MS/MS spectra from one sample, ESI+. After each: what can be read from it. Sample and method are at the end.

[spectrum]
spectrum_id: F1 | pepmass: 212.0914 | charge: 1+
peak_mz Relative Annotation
194.081 23 C10H12NO3+
193.930 15
184.972 3
166.086 100 C9H12NO2+
153.056 4
149.060 21 C9H9O2+
132.069 3
113.964 4
105.034 16 C7H5O+
90.063 3
88.075 4 C4H10NO+
84.960 4
82.026 4
70.087 3
70.065 7 C4H8N+
ID: Likely formula C10H13NO4 ([M+H]+, ion C10H14NO4+). Eluted at 0.9 min.
Structure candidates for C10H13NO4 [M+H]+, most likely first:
  methyldopa, CC(N)(Cc1ccc(O)c(O)c1)C(=O)O (0.11)
  other (0.89)

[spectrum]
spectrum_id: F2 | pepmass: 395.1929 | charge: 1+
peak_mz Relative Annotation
359.836 6
213.123 96 C10H17N2O3+
141.902 6
116.070 13 C5H10NO2+
70.065 100 C4H8N+
61.892 4
ID: Likely formula C18H26N4O6 ([M+H]+, ion C18H27N4O6+). Likely class: Polypeptides. Eluted at 1.0 min.
Structure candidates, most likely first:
  CC(NC(=O)C1CCC(=O)N1)C(=O)N1CCCC1C(=O)N1CCCC1C(=O)O as [M+H]+ (in silico) (0.16)
  CC(NC(=O)C(N)CCC(=O)O)C(=O)N1CCCC1C(=O)N1CCCC1C(=O)O as [M+H-H2O]+ (in silico) (0.03)
  other (0.81)

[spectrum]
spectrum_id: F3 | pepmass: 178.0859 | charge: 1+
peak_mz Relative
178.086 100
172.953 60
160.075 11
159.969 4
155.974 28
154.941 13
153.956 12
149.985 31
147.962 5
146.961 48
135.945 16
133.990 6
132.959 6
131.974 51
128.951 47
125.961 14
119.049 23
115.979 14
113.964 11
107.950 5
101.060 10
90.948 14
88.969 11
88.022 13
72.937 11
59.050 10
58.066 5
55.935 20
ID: Composition C10H12NO2+; not identified further. This scan alone may not settle the call. Much of the strong signal is not assigned to this ion. Eluted at 0.7 min.

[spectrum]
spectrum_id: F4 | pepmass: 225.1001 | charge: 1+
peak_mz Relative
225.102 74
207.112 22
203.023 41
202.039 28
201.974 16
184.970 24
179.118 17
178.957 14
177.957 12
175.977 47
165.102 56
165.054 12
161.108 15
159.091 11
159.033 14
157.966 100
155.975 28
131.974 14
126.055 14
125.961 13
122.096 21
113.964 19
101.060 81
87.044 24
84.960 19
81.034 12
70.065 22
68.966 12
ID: Best ion formula, uncertain: C9H18KN2O2+. Another ion of the same compound would help confirm this. Eluted at 0.7 min.

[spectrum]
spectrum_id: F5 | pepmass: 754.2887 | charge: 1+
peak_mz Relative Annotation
447.345 8
433.092 7
351.051 6 C7H15N2O14+
276.107 86 C11H18NO7+
186.077 39 C8H12NO4+
168.066 38 C8H10NO3+
138.055 100 C7H8NO2+
126.055 58 C6H8NO2+
96.926 5
ID: Tentatively CC(=O)NC1C(OC2C(CO)OC(O)C(NC(C)=O)C2OC(C)C(=O)O)OC(CO)C(OC2OC(CO)C(O)C(OC(C)C(=O)O)C2NC(C)=O)C1O or a related isomer (C30H49N3O20, [M+H-H2O]+). Likely class: Organooxygen compounds. Eluted at 0.7 min.
Structure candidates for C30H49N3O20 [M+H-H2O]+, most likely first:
  CC(=O)NC1C(OC2C(CO)OC(O)C(NC(C)=O)C2OC(C)C(=O)O)OC(CO)C(OC2OC(CO)C(O)C(OC(C)C(=O)O)C2NC(C)=O)C1O (0.23)
  other (0.77)

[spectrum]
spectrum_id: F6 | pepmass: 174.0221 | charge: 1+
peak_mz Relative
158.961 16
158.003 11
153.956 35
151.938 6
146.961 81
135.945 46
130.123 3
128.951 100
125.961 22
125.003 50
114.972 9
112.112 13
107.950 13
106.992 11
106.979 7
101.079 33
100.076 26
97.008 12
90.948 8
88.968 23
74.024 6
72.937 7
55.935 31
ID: Reads as inorganic or metal-containing ion. Eluted at 0.8 min.

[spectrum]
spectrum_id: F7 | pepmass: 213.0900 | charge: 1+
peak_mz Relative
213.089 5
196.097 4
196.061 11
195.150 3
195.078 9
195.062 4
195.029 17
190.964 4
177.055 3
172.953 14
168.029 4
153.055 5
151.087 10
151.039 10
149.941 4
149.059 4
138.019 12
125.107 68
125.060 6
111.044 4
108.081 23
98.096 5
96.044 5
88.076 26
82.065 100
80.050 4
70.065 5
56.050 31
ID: Candidate ion formulas, none certain: C9H14ClN4+ 0.77. Top candidate: [M+H]+ of C9H13ClN4. If C9H14ClN4+: main product ions: 149.059 C4H10ClN4+, 125.107 C7H13N2+, 108.081 C7H10N+, 98.096 C6H12N+, 82.065 C5H8N+, 70.065 C4H8N+, 56.050 C3H6N+. Eluted at 0.8 min.

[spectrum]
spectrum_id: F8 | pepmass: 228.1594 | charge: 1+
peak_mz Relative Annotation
228.160 13 C12H22NO3+ precursor
193.178 3
186.956 5
182.154 7 C11H20NO+
181.951 10
163.940 25
146.961 5
128.951 4
128.071 100 C6H10NO2+
123.946 4
82.065 5 C5H8N+
55.935 3
ID: Best ion formula, uncertain: C12H22NO3+. The call may need more than this one scan. Eluted at 1.0 min.

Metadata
Species: Homo sapiens
MS platform: Q Exactive
Study design: Untargeted LC-MS/MS of saliva from adults with a range of depressive symptoms, lean to obese, to link the oral microbiome and metabolome with obesity, depressive symptoms and inflammation. Saliva was collected at five times across one day. Water blanks and standard mixes were run alongside.
Run details: extract: 80% methanol; material: saliva; time: 19:00 h
Project: SEED - Saliva Dataset
Accession: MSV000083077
